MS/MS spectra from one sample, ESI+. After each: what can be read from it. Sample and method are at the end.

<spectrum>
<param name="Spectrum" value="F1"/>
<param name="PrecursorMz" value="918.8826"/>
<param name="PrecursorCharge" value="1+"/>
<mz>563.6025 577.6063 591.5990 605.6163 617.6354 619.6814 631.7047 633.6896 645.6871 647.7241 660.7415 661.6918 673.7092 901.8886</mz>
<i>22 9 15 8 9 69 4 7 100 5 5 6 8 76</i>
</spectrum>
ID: Ion formula probably C59H116NO5+. This scan alone may not settle the call. Observed at 73.4 min.

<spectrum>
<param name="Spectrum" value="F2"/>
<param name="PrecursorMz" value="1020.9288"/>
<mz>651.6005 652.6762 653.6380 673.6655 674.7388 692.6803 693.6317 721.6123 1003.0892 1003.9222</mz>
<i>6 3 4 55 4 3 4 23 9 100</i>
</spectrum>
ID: Ion formula probably C67H122NO5+. This scan alone may not settle the call. Observed at 73.4 min.

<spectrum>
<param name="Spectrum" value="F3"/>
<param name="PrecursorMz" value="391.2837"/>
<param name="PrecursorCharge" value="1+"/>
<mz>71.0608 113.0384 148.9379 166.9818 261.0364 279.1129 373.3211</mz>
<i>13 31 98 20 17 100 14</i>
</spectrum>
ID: Small ions: 113.0384 C9H5+, 71.0608 C3H7N2+. Observed at 73.4 min.

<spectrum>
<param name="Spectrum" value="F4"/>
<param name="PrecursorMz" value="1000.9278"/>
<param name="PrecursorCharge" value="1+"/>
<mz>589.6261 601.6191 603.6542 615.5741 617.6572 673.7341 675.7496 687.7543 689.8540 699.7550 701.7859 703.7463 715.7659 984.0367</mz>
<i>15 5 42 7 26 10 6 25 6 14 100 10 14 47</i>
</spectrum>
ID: Ion formula probably C64H122NO6+. This scan alone may not settle the call. Observed at 73.5 min.

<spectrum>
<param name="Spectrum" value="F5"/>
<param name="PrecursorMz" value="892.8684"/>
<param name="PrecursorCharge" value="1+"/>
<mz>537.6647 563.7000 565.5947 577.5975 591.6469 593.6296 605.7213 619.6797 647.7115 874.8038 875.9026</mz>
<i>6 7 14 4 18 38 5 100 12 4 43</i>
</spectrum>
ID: Ion formula probably C57H114NO5+. Observed at 73.5 min.

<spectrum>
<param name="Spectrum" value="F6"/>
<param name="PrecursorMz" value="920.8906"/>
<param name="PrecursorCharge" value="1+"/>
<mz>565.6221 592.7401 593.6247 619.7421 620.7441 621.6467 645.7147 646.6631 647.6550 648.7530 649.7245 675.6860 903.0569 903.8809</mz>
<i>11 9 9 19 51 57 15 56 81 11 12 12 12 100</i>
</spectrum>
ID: Ion formula probably C59H116NO5+. What was isolated is the M+2 isotope of that ion. Observed at 73.5 min.

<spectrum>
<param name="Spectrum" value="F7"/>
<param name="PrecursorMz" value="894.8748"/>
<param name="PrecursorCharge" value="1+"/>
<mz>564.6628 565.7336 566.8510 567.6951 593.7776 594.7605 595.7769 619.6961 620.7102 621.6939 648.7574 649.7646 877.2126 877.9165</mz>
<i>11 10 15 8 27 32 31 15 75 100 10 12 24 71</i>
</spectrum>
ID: Ion formula probably C57H114NO5+. What was isolated is the M+2 isotope of that ion. Observed at 73.5 min.

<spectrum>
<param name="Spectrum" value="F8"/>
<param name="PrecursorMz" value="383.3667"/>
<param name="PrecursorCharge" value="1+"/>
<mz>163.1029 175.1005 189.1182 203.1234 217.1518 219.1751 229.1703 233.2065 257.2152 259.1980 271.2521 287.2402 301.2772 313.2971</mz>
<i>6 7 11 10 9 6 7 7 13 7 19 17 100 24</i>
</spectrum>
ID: The ion is C28H47+. This scan alone may not settle the call. Some main peaks are unassigned, so the spectrum may be mixed. Observed at 73.5 min.

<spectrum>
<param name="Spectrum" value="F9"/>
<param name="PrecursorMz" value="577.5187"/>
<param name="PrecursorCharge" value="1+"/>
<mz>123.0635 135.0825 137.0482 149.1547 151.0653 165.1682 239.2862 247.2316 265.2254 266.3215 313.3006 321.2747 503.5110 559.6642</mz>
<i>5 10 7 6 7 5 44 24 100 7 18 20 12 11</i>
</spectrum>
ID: The ion is C37H69O4+. This scan alone may not settle the call. Observed at 73.6 min.

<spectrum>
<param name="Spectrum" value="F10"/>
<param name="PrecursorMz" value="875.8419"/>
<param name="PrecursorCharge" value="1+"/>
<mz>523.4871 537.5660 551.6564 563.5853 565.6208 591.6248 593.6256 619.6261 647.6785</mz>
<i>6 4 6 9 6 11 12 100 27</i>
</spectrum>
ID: Ion formula probably C57H111O5+. Another ion of the same compound would help confirm this. Observed at 73.6 min.

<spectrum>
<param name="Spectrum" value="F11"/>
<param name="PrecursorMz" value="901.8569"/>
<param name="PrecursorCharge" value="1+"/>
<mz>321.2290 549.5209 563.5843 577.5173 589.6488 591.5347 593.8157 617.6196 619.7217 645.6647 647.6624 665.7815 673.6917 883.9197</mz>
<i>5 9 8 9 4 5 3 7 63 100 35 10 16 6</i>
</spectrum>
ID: The ion is C59H113O5+. This scan alone may not settle the call. Some main peaks are unassigned, so the spectrum may be mixed. Observed at 73.6 min.

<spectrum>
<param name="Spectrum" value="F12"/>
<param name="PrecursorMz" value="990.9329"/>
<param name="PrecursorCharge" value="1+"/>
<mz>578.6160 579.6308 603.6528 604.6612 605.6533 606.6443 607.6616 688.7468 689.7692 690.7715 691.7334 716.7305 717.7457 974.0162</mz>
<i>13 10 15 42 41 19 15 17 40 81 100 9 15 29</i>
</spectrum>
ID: Ion formula probably C63H122NO6+. What was isolated is the M+2 isotope of that ion. Observed at 73.7 min.

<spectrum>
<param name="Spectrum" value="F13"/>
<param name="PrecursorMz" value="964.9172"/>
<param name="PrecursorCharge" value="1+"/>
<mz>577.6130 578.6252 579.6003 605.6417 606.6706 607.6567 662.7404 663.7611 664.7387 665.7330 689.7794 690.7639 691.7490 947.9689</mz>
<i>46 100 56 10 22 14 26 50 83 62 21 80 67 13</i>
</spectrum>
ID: Ion formula probably C61H120NO6+. What was isolated is the M+2 isotope of that ion. Observed at 73.7 min.

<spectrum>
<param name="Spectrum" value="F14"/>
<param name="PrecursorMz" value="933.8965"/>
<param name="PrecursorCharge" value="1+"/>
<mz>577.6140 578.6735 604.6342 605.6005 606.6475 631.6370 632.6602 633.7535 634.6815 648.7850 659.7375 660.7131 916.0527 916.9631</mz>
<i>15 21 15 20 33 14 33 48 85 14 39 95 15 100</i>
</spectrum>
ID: Ion formula probably C59H117N2O5+. This scan alone may not settle the call. Observed at 73.7 min.

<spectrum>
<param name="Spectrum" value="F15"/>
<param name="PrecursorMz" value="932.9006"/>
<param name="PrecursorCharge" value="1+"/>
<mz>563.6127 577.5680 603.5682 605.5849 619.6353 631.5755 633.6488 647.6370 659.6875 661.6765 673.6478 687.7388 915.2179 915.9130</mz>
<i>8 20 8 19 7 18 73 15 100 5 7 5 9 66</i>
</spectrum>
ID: Ion formula probably C60H118NO5+. This scan alone may not settle the call. Observed at 73.7 min.

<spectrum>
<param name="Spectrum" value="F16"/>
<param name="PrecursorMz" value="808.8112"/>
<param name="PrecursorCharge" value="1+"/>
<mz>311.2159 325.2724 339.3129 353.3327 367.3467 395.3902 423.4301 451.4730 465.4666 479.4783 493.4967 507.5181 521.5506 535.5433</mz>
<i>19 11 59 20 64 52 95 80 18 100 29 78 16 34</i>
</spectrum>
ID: Ion formula probably C52H106NO4+. This scan alone may not settle the call. Observed at 73.8 min.

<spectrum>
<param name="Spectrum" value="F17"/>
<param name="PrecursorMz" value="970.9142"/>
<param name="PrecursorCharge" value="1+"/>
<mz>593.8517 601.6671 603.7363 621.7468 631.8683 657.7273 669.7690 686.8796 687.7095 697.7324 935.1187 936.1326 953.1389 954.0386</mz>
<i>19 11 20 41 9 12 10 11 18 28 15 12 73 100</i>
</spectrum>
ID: Ion formula probably C63H120NO5+. This scan alone may not settle the call. Observed at 73.8 min.

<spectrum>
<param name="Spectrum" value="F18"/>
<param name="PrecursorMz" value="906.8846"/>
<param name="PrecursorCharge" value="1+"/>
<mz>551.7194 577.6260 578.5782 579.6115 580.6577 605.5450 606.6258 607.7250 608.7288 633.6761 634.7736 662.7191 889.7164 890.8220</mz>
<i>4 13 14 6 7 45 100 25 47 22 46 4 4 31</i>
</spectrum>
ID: Ion formula probably C58H116NO5+. Observed at 73.9 min.

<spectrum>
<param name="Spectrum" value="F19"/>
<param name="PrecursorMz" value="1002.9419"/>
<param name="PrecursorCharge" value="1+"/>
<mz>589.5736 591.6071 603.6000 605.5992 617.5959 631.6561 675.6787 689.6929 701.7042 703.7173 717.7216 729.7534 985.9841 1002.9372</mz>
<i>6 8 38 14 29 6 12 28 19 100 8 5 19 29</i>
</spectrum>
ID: Ion formula probably C64H124NO6+. This scan alone may not settle the call. Observed at 73.9 min.

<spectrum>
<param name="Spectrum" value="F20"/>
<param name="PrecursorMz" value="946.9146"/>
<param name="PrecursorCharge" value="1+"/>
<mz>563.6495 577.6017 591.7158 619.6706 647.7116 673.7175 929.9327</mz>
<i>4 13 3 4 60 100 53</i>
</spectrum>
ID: Ion formula probably C61H120NO5+. This scan alone may not settle the call. Observed at 74.0 min.

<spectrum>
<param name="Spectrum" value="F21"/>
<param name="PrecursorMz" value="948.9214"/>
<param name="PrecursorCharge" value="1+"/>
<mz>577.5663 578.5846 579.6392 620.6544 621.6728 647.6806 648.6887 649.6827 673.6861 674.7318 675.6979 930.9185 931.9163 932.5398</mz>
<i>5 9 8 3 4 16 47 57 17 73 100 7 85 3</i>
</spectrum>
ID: Ion formula probably C61H120NO5+. What was isolated is the M+2 isotope of that ion. Observed at 74.0 min.

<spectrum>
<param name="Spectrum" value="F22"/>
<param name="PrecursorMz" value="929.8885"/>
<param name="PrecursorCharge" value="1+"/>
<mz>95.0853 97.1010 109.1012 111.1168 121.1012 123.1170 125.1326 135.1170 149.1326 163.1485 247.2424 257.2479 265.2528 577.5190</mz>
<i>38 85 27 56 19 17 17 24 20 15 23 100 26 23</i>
<annotation>"C7H11+" "C7H13+" "C8H13+" "C8H15+" "C9H13+" "C9H15+" "C9H17+" "C10H15+" "C11H17+" "C12H19+" "C18H31+" "C16H33O2+" "C18H33O+" "C37H69O4+"</annotation>
</spectrum>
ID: C61H117O5+; most likely C61H116O5 as [M+H]+. No structure assigned. Estimated probability 0.81. Observed at 74.0 min.

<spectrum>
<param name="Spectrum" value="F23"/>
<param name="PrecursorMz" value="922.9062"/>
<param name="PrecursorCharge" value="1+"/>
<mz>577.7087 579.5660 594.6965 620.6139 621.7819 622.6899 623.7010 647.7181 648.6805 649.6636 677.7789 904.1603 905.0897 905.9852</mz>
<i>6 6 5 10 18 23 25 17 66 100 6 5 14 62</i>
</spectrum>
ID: Ion formula probably C59H118NO5+. What was isolated is the M+2 isotope of that ion. Observed at 74.0 min.

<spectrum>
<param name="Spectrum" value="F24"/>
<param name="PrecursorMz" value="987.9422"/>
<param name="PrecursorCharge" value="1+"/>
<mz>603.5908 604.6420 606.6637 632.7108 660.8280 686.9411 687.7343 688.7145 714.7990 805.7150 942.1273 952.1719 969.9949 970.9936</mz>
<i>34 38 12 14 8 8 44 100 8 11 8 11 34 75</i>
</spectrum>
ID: Ion formula probably C63H123N2O5+. Another ion of the same compound would help confirm this. Observed at 74.1 min.

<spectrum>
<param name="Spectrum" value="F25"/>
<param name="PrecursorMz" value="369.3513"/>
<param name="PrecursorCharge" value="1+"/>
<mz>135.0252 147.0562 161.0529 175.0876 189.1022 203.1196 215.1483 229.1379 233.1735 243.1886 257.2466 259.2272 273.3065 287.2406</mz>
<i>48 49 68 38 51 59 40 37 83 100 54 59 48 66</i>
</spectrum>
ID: The ion is C27H45+. This scan alone may not settle the call. Some main peaks are unassigned, so the spectrum may be mixed. Observed at 74.1 min.

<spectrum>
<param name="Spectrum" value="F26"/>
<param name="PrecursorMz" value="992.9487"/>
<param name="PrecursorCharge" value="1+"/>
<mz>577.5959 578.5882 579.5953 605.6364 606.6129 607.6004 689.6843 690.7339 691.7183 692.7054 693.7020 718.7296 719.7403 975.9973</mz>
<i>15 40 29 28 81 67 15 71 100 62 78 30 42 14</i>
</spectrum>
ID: Ion formula probably C63H124NO6+. What was isolated is the M+2 isotope of that ion. Estimated probability 0.65. Observed at 74.2 min.

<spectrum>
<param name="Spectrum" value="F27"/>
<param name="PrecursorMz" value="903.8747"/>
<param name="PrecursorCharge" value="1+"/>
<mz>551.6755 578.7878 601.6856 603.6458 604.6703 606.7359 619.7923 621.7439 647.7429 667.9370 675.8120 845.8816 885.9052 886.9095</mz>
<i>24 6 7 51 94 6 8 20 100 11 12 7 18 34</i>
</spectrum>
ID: Ion formula probably C59H115O5+. This scan alone may not settle the call. Observed at 74.2 min.

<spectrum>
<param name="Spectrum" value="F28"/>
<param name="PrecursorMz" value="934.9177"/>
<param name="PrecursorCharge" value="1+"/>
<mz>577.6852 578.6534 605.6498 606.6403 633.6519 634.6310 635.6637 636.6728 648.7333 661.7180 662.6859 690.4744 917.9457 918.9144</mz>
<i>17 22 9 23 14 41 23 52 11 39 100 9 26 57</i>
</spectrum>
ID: Ion formula probably C60H120NO5+. This scan alone may not settle the call. Observed at 74.3 min.

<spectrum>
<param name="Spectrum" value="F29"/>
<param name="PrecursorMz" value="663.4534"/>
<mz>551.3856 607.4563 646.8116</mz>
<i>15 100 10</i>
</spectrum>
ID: The ion is C42H64O4P+. This scan alone may not settle the call. Some main peaks are unassigned, so the spectrum may be mixed. Observed at 74.3 min.

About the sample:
Sample origin: Homo sapiens
Mass spectrometer: LTQ Orbitrap Velos
Method: lipidomics, positive mode
Treatment: icMERS-CoV infection
Material: Calu-3 2B4 cells
Time: 12 hours
Project: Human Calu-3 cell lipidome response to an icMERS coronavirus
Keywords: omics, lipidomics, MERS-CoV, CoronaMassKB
